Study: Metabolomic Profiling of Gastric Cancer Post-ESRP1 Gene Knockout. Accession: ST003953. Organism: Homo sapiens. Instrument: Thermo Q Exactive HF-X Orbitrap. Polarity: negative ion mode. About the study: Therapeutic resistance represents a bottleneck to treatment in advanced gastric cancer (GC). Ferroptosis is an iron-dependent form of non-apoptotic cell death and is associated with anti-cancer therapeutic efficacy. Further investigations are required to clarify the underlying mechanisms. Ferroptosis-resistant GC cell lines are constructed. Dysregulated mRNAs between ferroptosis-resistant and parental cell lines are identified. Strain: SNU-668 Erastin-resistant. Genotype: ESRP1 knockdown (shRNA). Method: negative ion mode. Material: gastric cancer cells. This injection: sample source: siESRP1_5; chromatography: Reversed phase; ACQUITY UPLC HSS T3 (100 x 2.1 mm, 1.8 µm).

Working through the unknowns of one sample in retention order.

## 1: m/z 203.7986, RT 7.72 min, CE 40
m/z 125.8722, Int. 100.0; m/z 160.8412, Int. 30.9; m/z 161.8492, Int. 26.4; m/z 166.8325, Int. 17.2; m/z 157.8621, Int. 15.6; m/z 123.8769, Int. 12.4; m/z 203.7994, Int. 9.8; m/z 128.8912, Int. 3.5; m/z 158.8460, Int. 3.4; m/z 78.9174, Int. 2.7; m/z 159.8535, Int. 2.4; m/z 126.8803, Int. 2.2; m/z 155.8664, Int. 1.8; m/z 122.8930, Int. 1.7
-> Likely inorganic or metal-containing ion.

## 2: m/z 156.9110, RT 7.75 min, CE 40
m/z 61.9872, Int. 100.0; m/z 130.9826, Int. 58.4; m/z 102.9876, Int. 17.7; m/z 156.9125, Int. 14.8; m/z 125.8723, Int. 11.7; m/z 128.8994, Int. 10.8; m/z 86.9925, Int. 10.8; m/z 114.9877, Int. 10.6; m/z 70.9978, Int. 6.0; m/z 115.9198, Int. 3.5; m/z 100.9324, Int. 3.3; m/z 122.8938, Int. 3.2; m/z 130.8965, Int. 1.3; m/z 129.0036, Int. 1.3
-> Likely inorganic or metal-containing ion.

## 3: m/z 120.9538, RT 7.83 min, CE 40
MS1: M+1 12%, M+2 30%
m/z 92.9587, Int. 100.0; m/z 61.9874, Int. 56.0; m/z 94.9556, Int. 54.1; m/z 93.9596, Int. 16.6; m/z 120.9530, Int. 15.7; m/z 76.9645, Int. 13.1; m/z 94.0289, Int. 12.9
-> Likely inorganic or metal-containing ion.

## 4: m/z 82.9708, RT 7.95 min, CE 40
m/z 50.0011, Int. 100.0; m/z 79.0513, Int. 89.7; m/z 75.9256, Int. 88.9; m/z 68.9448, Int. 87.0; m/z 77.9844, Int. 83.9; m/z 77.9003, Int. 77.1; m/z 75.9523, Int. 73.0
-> Likely inorganic or metal-containing ion.
